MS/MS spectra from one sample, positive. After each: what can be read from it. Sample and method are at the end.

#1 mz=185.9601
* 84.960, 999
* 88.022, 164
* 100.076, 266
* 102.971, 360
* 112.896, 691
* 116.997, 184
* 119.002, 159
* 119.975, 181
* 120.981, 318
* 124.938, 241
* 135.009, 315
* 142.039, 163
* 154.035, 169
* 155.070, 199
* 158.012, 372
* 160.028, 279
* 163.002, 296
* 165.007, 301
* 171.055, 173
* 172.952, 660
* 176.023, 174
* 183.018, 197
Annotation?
No annotation. RT 0.4 min.

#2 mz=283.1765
* 83.087, 36
* 84.961, 31
* 87.045, 42 (C4H7O2+)
* 89.060, 999 (C4H9O2+ from *CCOCCO)
* 90.064, 32
* 107.071, 47 (C4H11O3+ from *OCCOCCO)
* 114.093, 44
* 133.086, 560
* 151.098, 34
* 152.057, 572
* 159.167, 31
* 177.114, 60 (C8H17O4+ from *CCOCCOCCOCCO)
* 192.080, 41
* 195.125, 51 (C8H19O5+ from *OCCOCCOCCOCCO)
* 203.023, 230
* 221.036, 131
* 231.902, 35
* 239.149, 385 (C10H23O6+ (loss of C2H4O))
* 245.188, 78
* 249.010, 40
* 260.001, 50
* 283.175, 78 (C12H27O7+ precursor)
What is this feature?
Likely Hexaethylene glycol, OCCOCCOCCOCCOCCOCCO (C12H26O7, [M+H]+). Class: Organooxygen compounds. RT 0.6 min.
Possible structures for C12H26O7 [M+H]+ (probability): Hexaethylene glycol, OCCOCCOCCOCCOCCOCCO: 0.77 | something else: 0.23

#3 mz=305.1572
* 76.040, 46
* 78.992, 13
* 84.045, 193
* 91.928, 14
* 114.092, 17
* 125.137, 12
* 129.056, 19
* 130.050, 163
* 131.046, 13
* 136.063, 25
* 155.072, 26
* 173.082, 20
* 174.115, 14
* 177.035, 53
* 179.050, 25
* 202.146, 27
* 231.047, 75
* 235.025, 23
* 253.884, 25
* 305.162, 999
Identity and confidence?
Best ion formula, uncertain: C14H25O7+. Another ion of the same compound would help confirm this. RT 0.7 min.

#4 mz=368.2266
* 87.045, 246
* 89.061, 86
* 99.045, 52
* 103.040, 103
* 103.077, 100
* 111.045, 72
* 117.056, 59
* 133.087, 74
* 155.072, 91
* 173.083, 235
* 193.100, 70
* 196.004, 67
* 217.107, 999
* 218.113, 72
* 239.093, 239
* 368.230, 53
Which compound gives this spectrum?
Best ion formula, uncertain: C16H34NO8+. Another ion of the same compound would help confirm this. Much of the strong signal is not assigned to this ion. RT 2.2 min.

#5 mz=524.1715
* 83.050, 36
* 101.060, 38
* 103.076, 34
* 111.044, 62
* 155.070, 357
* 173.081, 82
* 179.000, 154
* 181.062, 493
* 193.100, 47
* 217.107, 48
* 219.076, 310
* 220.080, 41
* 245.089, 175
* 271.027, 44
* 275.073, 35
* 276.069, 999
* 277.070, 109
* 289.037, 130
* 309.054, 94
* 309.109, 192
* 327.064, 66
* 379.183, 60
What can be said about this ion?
Candidate ion formulas, none certain: C26H31NNaO7S+ (100% of fragment height). RT 4.0 min.

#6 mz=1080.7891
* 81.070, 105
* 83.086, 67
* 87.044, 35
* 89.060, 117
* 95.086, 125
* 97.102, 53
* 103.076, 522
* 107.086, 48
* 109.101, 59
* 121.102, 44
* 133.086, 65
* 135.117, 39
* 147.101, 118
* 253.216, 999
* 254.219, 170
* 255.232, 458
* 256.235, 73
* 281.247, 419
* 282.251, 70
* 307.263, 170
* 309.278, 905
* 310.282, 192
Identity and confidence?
Small ions: 97.102 C7H13+, 89.060 C4H9O2+, 83.086 C6H11+. RT 10.5 min.

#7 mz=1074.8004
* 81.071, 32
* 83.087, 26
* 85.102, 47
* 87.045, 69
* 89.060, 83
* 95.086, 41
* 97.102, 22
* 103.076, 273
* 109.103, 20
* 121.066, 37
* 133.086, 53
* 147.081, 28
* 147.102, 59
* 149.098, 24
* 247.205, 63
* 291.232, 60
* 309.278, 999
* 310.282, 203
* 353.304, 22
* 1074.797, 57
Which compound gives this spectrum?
Small ions: 89.060 C4H9O2+, 87.045 C4H7O2+. RT 10.5 min.

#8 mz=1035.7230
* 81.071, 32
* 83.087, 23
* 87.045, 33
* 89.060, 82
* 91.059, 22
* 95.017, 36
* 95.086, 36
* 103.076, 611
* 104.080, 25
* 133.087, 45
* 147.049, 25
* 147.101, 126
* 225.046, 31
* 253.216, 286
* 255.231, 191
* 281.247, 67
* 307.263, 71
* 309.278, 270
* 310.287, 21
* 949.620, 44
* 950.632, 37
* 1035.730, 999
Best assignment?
Small ions: 89.060 C4H9O2+, 87.045 C4H7O2+, 81.071 C6H9+. RT 10.6 min.

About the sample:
Sample origin: Homo sapiens
MS platform: Q Exactive
Study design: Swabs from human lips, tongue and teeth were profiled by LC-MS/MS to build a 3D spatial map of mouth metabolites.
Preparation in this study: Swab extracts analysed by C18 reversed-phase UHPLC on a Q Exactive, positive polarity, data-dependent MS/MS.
Material: mouth swab
Method: C18 RP-UHPLC, Q Exactive, positive mode
Project: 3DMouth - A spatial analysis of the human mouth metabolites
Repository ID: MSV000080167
